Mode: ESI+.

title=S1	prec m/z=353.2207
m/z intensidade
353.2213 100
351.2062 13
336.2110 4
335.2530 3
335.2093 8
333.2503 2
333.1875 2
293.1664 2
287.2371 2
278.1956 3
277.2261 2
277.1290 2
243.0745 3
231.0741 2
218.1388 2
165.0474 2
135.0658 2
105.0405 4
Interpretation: Best ion formula, uncertain: C20H30N2NaO2+. A better scan would help confirm this. Eluted at 4.1 min.

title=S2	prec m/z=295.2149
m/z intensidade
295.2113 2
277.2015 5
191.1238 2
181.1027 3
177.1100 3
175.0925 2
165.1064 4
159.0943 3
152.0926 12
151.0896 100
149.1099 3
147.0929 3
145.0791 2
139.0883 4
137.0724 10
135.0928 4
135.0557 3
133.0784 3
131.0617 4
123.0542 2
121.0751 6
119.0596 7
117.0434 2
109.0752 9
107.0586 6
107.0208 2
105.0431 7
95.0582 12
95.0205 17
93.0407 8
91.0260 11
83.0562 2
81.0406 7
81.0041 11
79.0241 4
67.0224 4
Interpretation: Low-mass fragments fit 121.0751 C7H9N2+, 119.0596 C7H7N2+, 109.0752 C6H9N2+. No formula scored well. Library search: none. Eluted at 4.3 min.

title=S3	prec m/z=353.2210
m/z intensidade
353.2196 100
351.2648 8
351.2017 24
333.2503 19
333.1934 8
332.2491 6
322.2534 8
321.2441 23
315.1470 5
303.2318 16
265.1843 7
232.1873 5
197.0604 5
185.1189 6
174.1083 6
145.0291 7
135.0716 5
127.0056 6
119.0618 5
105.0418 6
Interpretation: Best ion formula, uncertain: C20H30N2NaO2+. A better scan would help confirm this. Eluted at 4.0 min.

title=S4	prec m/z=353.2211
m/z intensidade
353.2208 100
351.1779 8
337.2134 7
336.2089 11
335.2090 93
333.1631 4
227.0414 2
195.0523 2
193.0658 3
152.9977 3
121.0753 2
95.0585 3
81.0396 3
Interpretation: Mass differences fit H2O to 335.2090. Ranked ion formulas (unconfirmed): C20H30N2NaO2+, score 0.11. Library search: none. Eluted at 4.3 min.

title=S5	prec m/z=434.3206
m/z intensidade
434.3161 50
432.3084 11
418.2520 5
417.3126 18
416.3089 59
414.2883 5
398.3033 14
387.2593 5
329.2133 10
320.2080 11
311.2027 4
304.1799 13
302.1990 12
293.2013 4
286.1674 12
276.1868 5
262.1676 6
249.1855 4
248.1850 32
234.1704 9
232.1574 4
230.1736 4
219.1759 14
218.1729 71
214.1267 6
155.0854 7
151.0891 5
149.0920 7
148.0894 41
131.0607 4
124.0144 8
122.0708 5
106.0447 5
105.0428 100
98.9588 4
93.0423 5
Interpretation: Mass differences fit H2O to 416.3089. Low-mass fragments fit 155.0854 C12H11+, 122.0708 C6H8N3+. No formula scored well. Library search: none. Eluted at 4.1 min.

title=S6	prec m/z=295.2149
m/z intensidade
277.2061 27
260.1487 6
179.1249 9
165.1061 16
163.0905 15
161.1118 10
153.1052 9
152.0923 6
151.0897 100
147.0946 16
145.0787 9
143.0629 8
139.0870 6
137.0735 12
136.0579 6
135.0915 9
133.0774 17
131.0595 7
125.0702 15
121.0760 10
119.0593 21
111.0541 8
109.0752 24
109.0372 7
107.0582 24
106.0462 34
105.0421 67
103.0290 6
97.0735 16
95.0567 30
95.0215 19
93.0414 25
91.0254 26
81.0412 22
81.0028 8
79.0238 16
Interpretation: Low-mass fragments fit 139.0870 C7H11N2O+, 135.0915 C8H11N2+, 121.0760 C7H9N2+, 109.0752 C6H9N2+. No formula scored well. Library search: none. Eluted at 3.8 min.

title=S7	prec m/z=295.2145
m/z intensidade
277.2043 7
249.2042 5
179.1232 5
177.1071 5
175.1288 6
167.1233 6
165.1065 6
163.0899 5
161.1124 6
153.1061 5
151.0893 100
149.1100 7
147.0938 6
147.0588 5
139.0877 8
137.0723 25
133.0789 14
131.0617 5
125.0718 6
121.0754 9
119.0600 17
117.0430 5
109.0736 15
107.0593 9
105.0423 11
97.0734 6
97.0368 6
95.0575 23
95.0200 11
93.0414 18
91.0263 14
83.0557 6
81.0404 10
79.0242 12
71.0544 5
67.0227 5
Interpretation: Low-mass fragments fit 125.0718 C6H9N2O+, 121.0754 C7H9N2+, 119.0600 C7H7N2+. No formula scored well. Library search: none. Eluted at 4.2 min.

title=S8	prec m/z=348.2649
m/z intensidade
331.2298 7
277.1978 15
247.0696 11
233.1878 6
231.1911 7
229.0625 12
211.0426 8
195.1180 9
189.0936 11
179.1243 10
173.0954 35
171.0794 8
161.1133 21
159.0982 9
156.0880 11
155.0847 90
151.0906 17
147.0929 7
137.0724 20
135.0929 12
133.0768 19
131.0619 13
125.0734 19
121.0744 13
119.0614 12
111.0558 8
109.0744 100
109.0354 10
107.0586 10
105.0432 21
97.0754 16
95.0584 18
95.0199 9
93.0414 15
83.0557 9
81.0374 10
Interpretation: Low-mass fragments fit 155.0847 C12H11+, 111.0558 C5H7N2O+, 97.0754 C5H9N2+. No formula scored well. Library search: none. Eluted at 3.9 min.

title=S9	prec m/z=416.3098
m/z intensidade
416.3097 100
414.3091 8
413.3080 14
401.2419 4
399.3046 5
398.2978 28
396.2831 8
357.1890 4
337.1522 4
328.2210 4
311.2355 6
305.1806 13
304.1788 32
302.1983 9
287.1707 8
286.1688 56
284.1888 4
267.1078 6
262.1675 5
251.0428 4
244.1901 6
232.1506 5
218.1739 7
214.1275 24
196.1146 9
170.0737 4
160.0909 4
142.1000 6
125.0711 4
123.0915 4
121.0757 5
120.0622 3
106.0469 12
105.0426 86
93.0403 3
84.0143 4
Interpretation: Mass differences fit H2O to 398.2978. Low-mass fragments fit 121.0757 C7H9N2+. No formula scored well. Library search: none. Eluted at 4.4 min.

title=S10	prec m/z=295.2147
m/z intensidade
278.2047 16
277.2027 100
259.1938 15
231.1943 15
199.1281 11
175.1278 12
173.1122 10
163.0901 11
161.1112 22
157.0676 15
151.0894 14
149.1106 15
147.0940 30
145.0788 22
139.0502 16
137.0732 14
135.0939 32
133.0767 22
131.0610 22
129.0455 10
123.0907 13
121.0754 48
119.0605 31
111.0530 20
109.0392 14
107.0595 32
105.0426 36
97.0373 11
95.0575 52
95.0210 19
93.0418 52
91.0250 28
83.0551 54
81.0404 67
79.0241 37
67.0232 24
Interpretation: Mass differences fit H2O to 277.2027, 2 H2O to 259.1938. Low-mass fragments fit 139.0502 C6H7N2O2+, 121.0754 C7H9N2+, 119.0605 C7H7N2+. No formula scored well. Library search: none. Eluted at 4.1 min.

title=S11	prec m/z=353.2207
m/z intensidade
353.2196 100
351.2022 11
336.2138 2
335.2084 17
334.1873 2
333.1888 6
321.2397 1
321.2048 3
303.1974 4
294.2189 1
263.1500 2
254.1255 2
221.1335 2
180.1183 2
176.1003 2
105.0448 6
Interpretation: Best ion formula, uncertain: C20H30N2NaO2+. A better scan would help confirm this. Eluted at 4.1 min.

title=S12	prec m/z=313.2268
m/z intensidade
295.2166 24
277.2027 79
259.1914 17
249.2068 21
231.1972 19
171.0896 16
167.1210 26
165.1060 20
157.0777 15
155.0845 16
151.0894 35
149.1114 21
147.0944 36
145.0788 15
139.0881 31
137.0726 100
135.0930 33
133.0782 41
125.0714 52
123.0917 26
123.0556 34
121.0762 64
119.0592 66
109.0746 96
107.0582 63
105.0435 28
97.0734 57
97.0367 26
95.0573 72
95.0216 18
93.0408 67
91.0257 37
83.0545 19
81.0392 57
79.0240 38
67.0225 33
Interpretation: Mass differences fit H2O to 295.2166. Low-mass fragments fit 125.0714 C6H9N2O+, 123.0917 C7H11N2+, 123.0556 C6H7N2O+, 121.0762 C7H9N2+. No formula scored well. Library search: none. Eluted at 4.3 min.

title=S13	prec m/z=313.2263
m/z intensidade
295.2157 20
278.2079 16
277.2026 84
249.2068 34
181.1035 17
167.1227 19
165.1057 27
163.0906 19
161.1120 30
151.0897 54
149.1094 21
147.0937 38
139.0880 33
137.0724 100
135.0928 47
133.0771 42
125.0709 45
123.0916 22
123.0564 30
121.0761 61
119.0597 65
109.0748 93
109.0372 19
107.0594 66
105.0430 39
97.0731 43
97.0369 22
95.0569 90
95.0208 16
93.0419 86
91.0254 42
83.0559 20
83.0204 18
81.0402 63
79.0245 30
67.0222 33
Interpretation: Mass differences fit H2O to 295.2157. Low-mass fragments fit 123.0916 C7H11N2+, 121.0761 C7H9N2+, 119.0597 C7H7N2+. No formula scored well. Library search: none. Eluted at 4.3 min.

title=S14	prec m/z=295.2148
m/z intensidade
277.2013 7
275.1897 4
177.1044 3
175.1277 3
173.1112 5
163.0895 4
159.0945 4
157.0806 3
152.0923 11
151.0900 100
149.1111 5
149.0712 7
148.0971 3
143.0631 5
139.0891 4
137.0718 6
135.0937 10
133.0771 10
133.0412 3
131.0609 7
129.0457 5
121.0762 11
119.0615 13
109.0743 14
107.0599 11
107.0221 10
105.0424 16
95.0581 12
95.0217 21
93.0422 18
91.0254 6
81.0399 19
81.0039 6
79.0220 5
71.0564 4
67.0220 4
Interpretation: Low-mass fragments fit 121.0762 C7H9N2+, 107.0599 C6H7N2+. No formula scored well. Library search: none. Eluted at 4.3 min.

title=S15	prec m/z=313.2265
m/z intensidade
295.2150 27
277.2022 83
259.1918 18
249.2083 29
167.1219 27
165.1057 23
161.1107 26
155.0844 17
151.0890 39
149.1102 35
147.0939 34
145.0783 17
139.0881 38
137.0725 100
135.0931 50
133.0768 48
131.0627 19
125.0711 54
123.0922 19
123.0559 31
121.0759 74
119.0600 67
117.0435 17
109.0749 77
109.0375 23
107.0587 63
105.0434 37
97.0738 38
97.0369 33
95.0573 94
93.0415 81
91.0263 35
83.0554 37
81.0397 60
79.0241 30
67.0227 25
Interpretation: Mass differences fit H2O to 295.2150. Low-mass fragments fit 125.0711 C6H9N2O+, 123.0922 C7H11N2+, 121.0759 C7H9N2+, 119.0600 C7H7N2+. No formula scored well. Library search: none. Eluted at 4.2 min.

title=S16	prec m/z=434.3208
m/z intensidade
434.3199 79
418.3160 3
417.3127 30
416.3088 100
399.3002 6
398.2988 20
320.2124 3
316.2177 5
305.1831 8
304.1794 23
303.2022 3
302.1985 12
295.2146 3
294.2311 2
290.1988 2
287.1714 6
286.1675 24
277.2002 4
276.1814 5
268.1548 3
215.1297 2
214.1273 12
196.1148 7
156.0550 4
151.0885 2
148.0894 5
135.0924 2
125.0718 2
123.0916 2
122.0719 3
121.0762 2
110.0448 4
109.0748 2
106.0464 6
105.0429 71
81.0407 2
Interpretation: Mass differences fit H2O to 416.3088, 2 H2O to 398.2988. No formula scored well. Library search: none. Eluted at 4.1 min.

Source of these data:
Study organism: Several mushrooms species
MS platform: impact HD
Run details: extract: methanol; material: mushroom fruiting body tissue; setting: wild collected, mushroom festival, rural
Title: Mount Pisgah Mushrooms 2019 Samples
